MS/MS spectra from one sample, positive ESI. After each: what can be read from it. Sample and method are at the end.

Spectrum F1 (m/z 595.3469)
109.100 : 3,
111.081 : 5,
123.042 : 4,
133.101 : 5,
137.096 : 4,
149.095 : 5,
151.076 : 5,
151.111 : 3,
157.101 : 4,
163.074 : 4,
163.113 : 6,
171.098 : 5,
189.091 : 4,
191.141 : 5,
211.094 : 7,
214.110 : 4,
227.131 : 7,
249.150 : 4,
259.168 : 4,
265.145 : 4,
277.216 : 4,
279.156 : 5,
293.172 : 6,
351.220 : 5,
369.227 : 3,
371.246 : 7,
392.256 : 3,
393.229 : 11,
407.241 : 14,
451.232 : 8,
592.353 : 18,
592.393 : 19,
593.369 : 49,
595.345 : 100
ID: Low-mass fragments fit 157.101 C12H13+, 151.076 C9H11O2+, 137.096 C9H13O+, 133.101 C10H13+, 111.081 C7H11O+. Eluted at 7.8 min.

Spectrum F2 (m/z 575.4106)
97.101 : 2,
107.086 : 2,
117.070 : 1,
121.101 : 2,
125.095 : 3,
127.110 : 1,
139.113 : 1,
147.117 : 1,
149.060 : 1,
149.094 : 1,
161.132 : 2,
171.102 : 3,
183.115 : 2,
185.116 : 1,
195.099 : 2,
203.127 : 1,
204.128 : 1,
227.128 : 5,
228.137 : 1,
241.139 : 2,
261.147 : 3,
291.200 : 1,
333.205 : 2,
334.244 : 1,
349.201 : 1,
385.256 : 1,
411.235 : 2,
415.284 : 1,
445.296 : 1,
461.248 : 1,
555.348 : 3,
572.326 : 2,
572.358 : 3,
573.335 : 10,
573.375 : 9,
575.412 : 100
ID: Low-mass fragments fit 161.132 C12H17+, 147.117 C11H15+, 121.101 C9H13+, 117.070 C9H9+, 107.086 C8H11+, 97.101 C7H13+. Eluted at 7.8 min.

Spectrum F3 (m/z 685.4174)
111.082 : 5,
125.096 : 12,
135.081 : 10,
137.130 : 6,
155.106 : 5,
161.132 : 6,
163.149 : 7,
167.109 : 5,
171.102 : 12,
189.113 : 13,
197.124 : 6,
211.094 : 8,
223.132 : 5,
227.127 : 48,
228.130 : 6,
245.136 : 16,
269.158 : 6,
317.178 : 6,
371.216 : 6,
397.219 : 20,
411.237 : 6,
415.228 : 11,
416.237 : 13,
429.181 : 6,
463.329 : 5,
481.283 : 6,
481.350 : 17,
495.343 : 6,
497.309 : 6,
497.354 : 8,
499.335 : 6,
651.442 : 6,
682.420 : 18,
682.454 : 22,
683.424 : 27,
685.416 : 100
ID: Low-mass fragments fit 163.149 C12H19+, 161.132 C12H17+. Eluted at 8.1 min.

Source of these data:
Sample origin: Homo sapiens
Instrument: maXis
Study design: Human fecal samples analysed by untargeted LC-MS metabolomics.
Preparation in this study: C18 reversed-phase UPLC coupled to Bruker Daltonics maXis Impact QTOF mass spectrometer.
Material: feces
Method: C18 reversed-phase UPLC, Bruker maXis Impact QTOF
Project: ONR - Human- QTOF
